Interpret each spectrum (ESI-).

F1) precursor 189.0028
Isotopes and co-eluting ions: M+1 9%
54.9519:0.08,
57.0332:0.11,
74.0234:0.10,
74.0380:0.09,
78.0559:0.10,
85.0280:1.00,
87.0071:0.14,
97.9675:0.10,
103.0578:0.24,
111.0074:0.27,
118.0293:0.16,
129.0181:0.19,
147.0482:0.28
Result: Tentative composition C6H5O7-. RT = 228 s Collision energy 35.

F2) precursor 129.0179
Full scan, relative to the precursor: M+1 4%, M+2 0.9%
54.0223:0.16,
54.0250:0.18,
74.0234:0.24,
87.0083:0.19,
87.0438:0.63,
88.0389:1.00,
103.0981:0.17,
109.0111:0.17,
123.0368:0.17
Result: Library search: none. Formula: undetermined. Mass differences fit HF to 109.0111, C2H2O to 87.0083. By mass alone: 87.0083 C3H3O3-. RT = 338 s Collision energy 35.

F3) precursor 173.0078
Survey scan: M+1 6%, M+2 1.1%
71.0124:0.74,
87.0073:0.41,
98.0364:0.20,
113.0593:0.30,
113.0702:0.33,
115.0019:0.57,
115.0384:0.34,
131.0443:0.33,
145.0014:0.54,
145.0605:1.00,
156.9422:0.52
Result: Tentative composition C6H5O6-. This scan alone may not settle the call. Some main peaks are unassigned, so the spectrum may be mixed. RT = 364 s Collision energy 35.

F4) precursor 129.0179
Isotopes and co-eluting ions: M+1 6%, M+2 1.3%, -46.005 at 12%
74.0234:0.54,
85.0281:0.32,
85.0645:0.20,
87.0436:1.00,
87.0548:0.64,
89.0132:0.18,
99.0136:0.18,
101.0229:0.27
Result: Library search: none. Formula: undetermined. Mass differences fit CO to 101.0229, CO2 to 85.0281. RT = 384 s Collision energy 35.

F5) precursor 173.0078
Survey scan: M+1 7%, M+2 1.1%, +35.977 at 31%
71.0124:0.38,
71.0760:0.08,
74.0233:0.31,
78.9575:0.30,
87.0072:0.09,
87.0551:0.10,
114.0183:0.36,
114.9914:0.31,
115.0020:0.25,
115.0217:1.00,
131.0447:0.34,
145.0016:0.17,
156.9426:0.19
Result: Ion formula C6H5O6-; adduct and structure open. This scan alone may not settle the call. Some main peaks are unassigned, so the spectrum may be mixed. RT = 391 s Collision energy 35.

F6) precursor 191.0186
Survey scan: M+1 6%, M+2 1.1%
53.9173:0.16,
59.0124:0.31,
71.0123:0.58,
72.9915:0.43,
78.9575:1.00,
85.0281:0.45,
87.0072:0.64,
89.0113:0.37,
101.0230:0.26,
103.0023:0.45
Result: Ion formula C6H7O7-; adduct and structure open. This scan alone may not settle the call. Some main peaks are unassigned, so the spectrum may be mixed. RT = 441 s Collision energy 35.

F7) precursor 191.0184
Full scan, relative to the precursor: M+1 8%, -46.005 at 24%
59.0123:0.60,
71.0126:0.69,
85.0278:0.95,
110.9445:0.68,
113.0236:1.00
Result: Tentative composition C6H7O7-. Some main peaks are unassigned, so the spectrum may be mixed. RT = 467 s Collision energy 35.

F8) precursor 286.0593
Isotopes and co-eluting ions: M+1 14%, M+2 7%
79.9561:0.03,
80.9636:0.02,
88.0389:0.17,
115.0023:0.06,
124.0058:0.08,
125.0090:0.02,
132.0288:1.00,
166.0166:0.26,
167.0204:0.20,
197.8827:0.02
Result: Tentative composition C8H16NO8S-. This scan alone may not settle the call. RT = 485 s Collision energy 35.

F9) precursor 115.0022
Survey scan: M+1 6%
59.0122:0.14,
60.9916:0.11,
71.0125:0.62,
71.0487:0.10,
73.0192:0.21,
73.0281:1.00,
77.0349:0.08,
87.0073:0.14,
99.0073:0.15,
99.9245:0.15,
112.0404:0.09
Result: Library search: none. Formula: undetermined. Mass differences fit CO to 87.0073, CO2 to 71.0125. RT = 486 s Collision energy 35.

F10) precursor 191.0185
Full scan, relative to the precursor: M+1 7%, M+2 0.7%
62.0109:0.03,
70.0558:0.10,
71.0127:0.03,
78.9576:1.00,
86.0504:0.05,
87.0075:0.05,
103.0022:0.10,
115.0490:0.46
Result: Ion formula C6H7O7-; adduct and structure open. This scan alone may not settle the call. Some main peaks are unassigned, so the spectrum may be mixed. RT = 492 s Collision energy 35.

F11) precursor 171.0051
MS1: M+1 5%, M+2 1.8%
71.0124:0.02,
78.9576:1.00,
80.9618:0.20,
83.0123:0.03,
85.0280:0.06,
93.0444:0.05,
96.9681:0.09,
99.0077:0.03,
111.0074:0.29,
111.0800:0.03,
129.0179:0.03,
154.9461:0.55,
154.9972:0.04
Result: Ion formula C3H8O6P-; adduct and structure open. This scan alone may not settle the call. Some main peaks are unassigned, so the spectrum may be mixed. RT = 495 s Collision energy 35.

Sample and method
Species: Mus musculus
Instrument: Thermo Q Exactive Orbitrap
Study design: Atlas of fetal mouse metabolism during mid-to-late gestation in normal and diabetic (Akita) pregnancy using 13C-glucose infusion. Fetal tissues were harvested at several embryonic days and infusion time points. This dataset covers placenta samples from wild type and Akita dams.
Genotype: wild type
Method: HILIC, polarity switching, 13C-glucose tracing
Material: placenta
Run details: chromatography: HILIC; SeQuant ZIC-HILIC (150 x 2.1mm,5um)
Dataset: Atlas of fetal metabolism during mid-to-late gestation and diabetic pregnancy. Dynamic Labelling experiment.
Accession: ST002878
